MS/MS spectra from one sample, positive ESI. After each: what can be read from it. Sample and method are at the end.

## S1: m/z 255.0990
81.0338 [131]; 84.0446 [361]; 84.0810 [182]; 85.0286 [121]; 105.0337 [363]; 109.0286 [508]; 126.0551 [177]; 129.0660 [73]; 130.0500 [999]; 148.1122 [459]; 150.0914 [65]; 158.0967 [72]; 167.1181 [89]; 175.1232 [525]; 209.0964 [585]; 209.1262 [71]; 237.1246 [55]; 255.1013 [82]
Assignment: Ion formula probably C11H15N2O5+. A better scan would help confirm this. Retention time: 37 s.
Peak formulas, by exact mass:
  81.0338 C5H5O+
  84.0446 C4H6NO+
  84.0810 C5H10N+
  85.0286 C4H5O2+
  105.0337 C7H5O+
  109.0286 C6H5O2+
  126.0551 C6H8NO2+
  129.0660 C5H9N2O2+
  130.0500 C5H8NO3+
  148.1122 C10H14N+
  150.0914 C9H12NO+
  167.1181 C9H15N2O+ loss of C2O4

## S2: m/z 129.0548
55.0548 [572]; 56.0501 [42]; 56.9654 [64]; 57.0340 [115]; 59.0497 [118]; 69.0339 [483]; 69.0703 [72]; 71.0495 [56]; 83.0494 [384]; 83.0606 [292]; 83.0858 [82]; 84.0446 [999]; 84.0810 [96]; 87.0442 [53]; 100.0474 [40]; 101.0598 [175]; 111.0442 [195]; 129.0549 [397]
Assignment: Ion C6H9O3+, likely [M+H]+ of C6H8O3; structure open. Retention time: 37 s.
Peak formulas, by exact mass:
  55.0548 C4H7+ loss of C2H2O3
  57.0340 C3H5O+ loss of C3H4O2
  59.0497 C3H7O+ loss of C3H2O2
  69.0339 C4H5O+ loss of C2H4O2
  71.0495 C4H7O+ loss of C2H2O2
  83.0494 C5H7O+ loss of CH2O2
  87.0442 C4H7O2+ loss of C2H2O
  101.0598 C5H9O2+ loss of CO
  111.0442 C6H7O2+ loss of H2O
  129.0549 C6H9O3+ precursor

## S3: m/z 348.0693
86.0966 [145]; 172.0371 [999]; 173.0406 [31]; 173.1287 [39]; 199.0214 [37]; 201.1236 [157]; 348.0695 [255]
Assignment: Ion C14H15NNaO8+, likely [M+Na]+ of C14H15NO8; structure open. Likely class: Organooxygen compounds. Retention time: 38 s.
Possible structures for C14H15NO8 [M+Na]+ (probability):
  Dihyroxy-1H-indole glucuronide I, O=C(O)C1OC(Oc2cc3[nH]ccc3cc2O)C(O)C(O)C1O: 0.08
  O=C1Nc2ccccc2C1OC1OC(C(=O)O)C(O)C(O)C1O (in silico): 0.05
  other: 0.87
Peak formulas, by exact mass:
  172.0371 C8H7NNaO2+
  348.0695 C14H15NNaO8+ precursor

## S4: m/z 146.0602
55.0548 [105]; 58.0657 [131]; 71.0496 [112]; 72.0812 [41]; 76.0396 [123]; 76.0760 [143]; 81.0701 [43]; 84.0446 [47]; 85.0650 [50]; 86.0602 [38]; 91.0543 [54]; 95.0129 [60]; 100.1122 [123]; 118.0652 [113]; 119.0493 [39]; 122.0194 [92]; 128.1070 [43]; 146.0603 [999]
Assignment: Ion formula probably C9H8NO+. Retention time: 39 s.

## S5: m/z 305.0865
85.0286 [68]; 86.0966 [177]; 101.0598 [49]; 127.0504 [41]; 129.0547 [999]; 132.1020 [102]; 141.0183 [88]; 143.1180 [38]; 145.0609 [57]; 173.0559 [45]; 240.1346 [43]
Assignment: Neutral losses: C6H8O6 to 129.0547. Small ions: 145.0609 C5H9N2O3+, 129.0547 C6H9O3+, 86.0966 C5H12N+, 85.0286 C4H5O2+. Commonly read as 86.0966 (leucine or isoleucine immonium), though other structures fit. Retention time: 39 s.

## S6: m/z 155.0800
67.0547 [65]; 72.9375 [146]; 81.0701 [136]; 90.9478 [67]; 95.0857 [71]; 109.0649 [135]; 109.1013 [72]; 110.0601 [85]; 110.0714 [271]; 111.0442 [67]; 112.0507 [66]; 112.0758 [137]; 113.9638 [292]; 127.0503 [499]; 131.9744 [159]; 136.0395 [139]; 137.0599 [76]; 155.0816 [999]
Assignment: Small ions: 127.0503 C5H7N2O2+, 112.0758 C6H10NO+, 112.0507 C4H6N3O+, 111.0442 C6H7O2+, 110.0714 C5H8N3+, 110.0601 C6H8NO+, 109.0649 C7H9O+, 81.0701 C6H9+, 67.0547 C5H7+. Commonly read as 110.0714 (histidine immonium), though other structures fit. Retention time: 39 s.

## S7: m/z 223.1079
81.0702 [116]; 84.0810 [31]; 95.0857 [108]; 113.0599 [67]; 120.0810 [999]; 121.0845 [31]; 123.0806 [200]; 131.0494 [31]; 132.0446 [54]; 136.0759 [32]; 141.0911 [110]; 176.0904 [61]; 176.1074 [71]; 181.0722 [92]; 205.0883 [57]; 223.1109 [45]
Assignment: Ion C11H15N2O3+, likely [M+H]+ of C11H14N2O3; structure open. Retention time: 40 s.
Peak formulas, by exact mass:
  81.0702 C6H9+
  95.0857 C7H11+
  113.0599 C6H9O2+
  120.0810 C8H10N+
  123.0806 C8H11O+
  132.0446 C8H6NO+ loss of C3H9NO2
  141.0911 C8H13O2+ loss of C3H2N2O

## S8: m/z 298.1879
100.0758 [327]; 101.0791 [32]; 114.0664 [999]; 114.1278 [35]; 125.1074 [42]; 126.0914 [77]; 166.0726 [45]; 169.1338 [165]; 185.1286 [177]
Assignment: Ranked ion formulas (unconfirmed): C13H24N5O3+ (score 0.37, explains 88%). Small ions: 169.1338 C9H17N2O+, 126.0914 C7H12NO+, 114.0664 C4H8N3O+, 100.0758 C5H10NO+. Retention time: 40 s.

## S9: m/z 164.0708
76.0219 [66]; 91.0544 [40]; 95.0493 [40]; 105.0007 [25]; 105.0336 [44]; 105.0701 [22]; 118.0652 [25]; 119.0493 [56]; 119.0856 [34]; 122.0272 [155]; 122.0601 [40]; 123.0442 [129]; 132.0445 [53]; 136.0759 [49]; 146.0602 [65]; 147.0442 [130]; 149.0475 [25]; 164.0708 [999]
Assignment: Ion formula C9H10NO2+; adduct and structure open. Retention time: 40 s.
Peak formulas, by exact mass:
  91.0544 C7H7+ loss of C2H3NO2
  95.0493 C6H7O+ loss of C3H3NO
  105.0336 C7H5O+ loss of C2H5NO
  105.0701 C8H9+ loss of CHNO2
  118.0652 C8H8N+ loss of CH2O2
  119.0493 C8H7O+ loss of CH3NO
  122.0601 C7H8NO+ loss of C2H2O
  123.0442 C7H7O2+ loss of C2H3N
  132.0445 C8H6NO+ loss of CH4O
  136.0759 C8H10NO+ loss of CO
  146.0602 C9H8NO+ loss of H2O
  147.0442 C9H7O2+ loss of NH3
  164.0708 C9H10NO2+ precursor

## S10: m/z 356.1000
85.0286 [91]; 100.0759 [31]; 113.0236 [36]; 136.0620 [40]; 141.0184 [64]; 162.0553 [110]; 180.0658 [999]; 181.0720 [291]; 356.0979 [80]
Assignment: Ion C15H18NO9+, likely [M+H]+ of C15H17NO9; structure open. Likely class: Organooxygen compounds. Retention time: 41 s.
Peak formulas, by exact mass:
  85.0286 C4H5O2+
  141.0184 C6H5O4+
  162.0553 C9H8NO2+
  180.0658 C9H10NO3+
  356.0979 C15H18NO9+ precursor

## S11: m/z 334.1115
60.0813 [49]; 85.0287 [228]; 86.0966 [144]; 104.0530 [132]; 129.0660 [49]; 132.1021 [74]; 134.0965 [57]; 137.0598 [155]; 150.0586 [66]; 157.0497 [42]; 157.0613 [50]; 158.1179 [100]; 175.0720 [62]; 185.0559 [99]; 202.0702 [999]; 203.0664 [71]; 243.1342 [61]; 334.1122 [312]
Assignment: Ion C12H17N5NaO5+, likely [M+Na]+ of C12H17N5O5; structure open. Retention time: 41 s.
Possible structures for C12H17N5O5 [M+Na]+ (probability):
  N2,N2-Dimethylguanosine, CN(C)c1nc2c(ncn2C2OC(CO)C(O)C2O)c(=O)[nH]1: 0.22
  other: 0.78
Peak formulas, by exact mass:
  60.0813 C3H10N+
  85.0287 C4H5O2+
  86.0966 C5H12N+
  129.0660 C5H9N2O2+
  132.1021 C6H14NO2+
  134.0965 C9H12N+
  137.0598 C8H9O2+
  157.0613 C6H9N2O3+
  158.1179 C8H16NO2+
  175.0720 C6H11N2O4+
  185.0559 C7H9N2O4+
  202.0702 C7H9N5NaO+
  203.0664 C7H11N2O5+
  334.1122 C12H17N5NaO5+ precursor

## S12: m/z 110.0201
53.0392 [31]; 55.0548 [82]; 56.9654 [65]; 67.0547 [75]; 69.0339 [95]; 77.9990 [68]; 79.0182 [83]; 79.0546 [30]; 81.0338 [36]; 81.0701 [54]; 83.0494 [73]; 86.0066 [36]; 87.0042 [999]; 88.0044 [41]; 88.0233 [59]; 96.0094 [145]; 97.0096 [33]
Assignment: Unknown. Retention time: 42 s.

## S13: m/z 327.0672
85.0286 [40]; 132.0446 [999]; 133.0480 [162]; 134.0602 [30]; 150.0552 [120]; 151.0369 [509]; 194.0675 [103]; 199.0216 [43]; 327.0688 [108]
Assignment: Ion formula probably C12H16NaO9+. A better scan would help confirm this. Some main peaks are unassigned, so the spectrum may be mixed. Retention time: 43 s.

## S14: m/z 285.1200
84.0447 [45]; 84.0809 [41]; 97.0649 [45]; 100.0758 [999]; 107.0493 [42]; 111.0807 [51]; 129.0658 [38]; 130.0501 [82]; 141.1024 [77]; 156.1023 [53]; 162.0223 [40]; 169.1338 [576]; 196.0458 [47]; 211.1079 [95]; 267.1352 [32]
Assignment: Ion formula probably C11H17N4O5+. This ion alone may not settle the call. Retention time: 43 s.
Peak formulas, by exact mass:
  84.0447 C4H6NO+
  84.0809 C5H10N+
  97.0649 C6H9O+
  100.0758 C5H10NO+
  107.0493 C7H7O+
  111.0807 C7H11O+
  130.0501 C5H8NO3+
  141.1024 C7H13N2O+
  156.1023 C8H14NO2+
  169.1338 C9H17N2O+
  211.1079 C10H15N2O3+ loss of CH2N2O2

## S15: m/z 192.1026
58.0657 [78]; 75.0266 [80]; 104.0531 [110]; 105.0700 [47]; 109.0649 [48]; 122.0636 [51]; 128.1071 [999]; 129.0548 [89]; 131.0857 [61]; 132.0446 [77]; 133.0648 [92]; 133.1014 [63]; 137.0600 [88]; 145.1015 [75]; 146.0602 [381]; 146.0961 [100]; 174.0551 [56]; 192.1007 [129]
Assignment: Ion formula C11H14NO2+; adduct and structure open. Retention time: 43 s.

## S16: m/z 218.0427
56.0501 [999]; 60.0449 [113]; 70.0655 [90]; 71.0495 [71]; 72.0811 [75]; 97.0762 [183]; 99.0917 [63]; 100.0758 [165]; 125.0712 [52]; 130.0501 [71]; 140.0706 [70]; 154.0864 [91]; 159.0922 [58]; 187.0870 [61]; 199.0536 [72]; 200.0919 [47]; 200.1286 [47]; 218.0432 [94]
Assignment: Ion formula probably C9H9NNaO4+. This ion alone may not settle the call. Retention time: 43 s.
Peak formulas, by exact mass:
  56.0501 C3H6N+
  60.0449 C2H6NO+
  71.0495 C4H7O+
  130.0501 C5H8NO3+ loss of C4HNaO
  218.0432 C9H9NNaO4+ precursor

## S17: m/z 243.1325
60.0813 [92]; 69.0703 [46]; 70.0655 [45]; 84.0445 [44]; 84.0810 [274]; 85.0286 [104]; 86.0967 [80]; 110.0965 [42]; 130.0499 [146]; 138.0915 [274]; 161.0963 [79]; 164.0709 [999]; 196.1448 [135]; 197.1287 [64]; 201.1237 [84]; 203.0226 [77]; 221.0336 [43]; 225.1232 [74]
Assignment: Small ions: 138.0915 C8H12NO+, 130.0499 C5H8NO3+, 86.0967 C5H12N+, 85.0286 C4H5O2+, 84.0810 C5H10N+, 60.0813 C3H10N+. Commonly read as 84.0810 (lysine or pipecolate immonium), though other structures fit. Retention time: 45 s.

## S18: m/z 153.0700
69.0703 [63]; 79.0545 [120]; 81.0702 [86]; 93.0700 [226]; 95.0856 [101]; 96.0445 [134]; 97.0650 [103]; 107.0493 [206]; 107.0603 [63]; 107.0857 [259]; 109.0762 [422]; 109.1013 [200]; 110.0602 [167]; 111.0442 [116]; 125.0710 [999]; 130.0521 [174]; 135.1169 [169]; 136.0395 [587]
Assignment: Unassigned. Retention time: 46 s.

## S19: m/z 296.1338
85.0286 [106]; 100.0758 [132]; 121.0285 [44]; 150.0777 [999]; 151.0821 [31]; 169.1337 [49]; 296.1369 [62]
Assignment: Ion C12H18N5O4+, likely [M+H]+ of C12H17N5O4; structure open. Retention time: 46 s.
Possible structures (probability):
  N(6),2'-O-dimethyladenosine, CNc1ncnc2c1ncn2C1OC(CO)C(O)C1OC as [M+H]+: 0.13
  CNc1ncnc2c1ncn2C1OC(CO)C(OC)C1O as [M+H]+: 0.07
  COC1C(O)C(CO)OC1[n+]1cn(C)c2c(N)ncnc21 as [M]+: 0.03
  other: 0.77
Peak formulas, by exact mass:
  85.0286 C4H5O2+
  100.0758 C5H10NO+
  121.0285 C7H5O2+
  150.0777 C6H8N5+
  169.1337 C9H17N2O+
  296.1369 C12H18N5O4+ precursor

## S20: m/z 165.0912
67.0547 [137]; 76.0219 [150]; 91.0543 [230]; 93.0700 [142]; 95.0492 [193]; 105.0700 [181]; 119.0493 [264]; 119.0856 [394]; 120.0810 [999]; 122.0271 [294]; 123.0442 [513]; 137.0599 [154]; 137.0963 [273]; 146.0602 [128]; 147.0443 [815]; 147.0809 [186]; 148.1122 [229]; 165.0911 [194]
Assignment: Neutral losses: CO to 137.0963, C3H6 to 123.0442, CH2O2 to 119.0856, C2H6O to 119.0493. Small ions: 137.0963 C9H13O+, 123.0442 C7H7O2+, 120.0810 C8H10N+, 119.0856 C9H11+, 105.0700 C8H9+, 95.0492 C6H7O+, 93.0700 C7H9+, 91.0543 C7H7+, 67.0547 C5H7+. Commonly read as 120.0810 (phenylalanine immonium), 91.0543 (benzyl or tropylium), though other structures fit. Retention time: 46 s.

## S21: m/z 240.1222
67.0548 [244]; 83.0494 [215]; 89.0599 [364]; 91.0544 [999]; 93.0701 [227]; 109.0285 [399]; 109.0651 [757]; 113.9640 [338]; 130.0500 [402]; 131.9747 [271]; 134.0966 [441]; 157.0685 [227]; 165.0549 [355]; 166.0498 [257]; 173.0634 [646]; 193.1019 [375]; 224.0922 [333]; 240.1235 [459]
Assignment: Ion formula probably C12H18NO4+. Retention time: 47 s.
Peak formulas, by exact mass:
  67.0548 C5H7+
  83.0494 C5H7O+
  89.0599 C4H9O2+
  91.0544 C7H7+
  93.0701 C7H9+
  109.0285 C6H5O2+
  109.0651 C7H9O+
  130.0500 C5H8NO3+
  134.0966 C9H12N+
  165.0549 C9H9O3+ loss of C3H9NO
  166.0498 C8H8NO3+ loss of C4H10O
  224.0922 C11H14NO4+ loss of CH4
  240.1235 C12H18NO4+ precursor

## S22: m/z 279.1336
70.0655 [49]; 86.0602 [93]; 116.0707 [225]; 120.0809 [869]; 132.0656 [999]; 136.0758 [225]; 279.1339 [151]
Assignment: [M+H]+ of C14H18N2O4; a weak lead is tyrosyl-proline, NC(Cc1ccc(O)cc1)C(=O)N1CCCC1C(=O)O or something close to it. Retention time: 47 s.
Possible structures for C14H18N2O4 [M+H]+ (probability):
  tyrosyl-proline, NC(Cc1ccc(O)cc1)C(=O)N1CCCC1C(=O)O: 0.32
  NC(Cc1ccccc1)C(=O)N1CC(O)CC1C(=O)O: 0.12
  other: 0.56
Peak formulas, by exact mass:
  70.0655 C4H8N+
  86.0602 C4H8NO+
  116.0707 C5H10NO2+
  120.0809 C8H10N+
  132.0656 C5H10NO3+
  136.0758 C8H10NO+
  279.1339 C14H19N2O4+ precursor

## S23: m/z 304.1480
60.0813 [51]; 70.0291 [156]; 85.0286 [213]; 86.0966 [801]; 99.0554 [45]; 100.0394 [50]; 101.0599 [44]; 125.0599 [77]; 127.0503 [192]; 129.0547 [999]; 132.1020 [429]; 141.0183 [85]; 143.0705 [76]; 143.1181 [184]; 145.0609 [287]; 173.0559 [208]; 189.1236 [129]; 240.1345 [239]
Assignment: Small ions: 143.1181 C7H15N2O+, 132.1020 C6H14NO2+, 86.0966 C5H12N+, 85.0286 C4H5O2+, 70.0291 C3H4NO+, 60.0813 C3H10N+. Commonly read as 86.0966 (leucine or isoleucine immonium), 85.0286 (the acylcarnitine marker), though other structures fit. Retention time: 48 s.

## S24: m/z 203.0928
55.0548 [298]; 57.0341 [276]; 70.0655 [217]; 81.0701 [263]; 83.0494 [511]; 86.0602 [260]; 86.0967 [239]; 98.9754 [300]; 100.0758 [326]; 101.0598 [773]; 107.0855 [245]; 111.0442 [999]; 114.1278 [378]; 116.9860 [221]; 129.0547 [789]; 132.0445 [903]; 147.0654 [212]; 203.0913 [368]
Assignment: Neutral losses: C6H10O4 to 57.0341. Small ions: 129.0547 C6H9O3+, 114.1278 C7H16N+, 111.0442 C6H7O2+, 107.0855 C8H11+, 101.0598 C5H9O2+, 100.0758 C5H10NO+, 86.0967 C5H12N+, 86.0602 C4H8NO+, 83.0494 C5H7O+, 81.0701 C6H9+, 70.0655 C4H8N+, 57.0341 C3H5O+, 55.0548 C4H7+. Commonly read as 86.0967 (leucine or isoleucine immonium), 70.0655 (proline immonium), though other structures fit. Retention time: 49 s.

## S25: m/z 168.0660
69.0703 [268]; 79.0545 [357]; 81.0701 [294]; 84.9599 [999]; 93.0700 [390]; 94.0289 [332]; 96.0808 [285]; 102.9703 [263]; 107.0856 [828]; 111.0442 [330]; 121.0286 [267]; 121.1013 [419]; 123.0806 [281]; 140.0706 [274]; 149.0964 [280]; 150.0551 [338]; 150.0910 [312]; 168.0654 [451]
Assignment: Ion C8H10NO3+, likely [M+H]+ of C8H9NO3; structure open. Retention time: 50 s.
Peak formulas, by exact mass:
  69.0703 C5H9+ loss of C3HNO3
  79.0545 C6H7+ loss of C2H3NO3
  81.0701 C6H9+ loss of C2HNO3
  93.0700 C7H9+ loss of CHNO3
  94.0289 C5H4NO+ loss of C3H6O2
  96.0808 C6H10N+ loss of C2O3
  111.0442 C6H7O2+ loss of C2H3NO
  121.0286 C7H5O2+ loss of CH5NO
  140.0706 C7H10NO2+ loss of CO
  150.0551 C8H8NO2+ loss of H2O
  168.0654 C8H10NO3+ precursor

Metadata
Organism: Homo sapiens
MS platform: Q Exactive
Run details: material: urine; clinical group: healthy; method: C18 positive ESI, Q Exactive; extract: methanol
Title: Amerindians UrbanizationGradient
Repository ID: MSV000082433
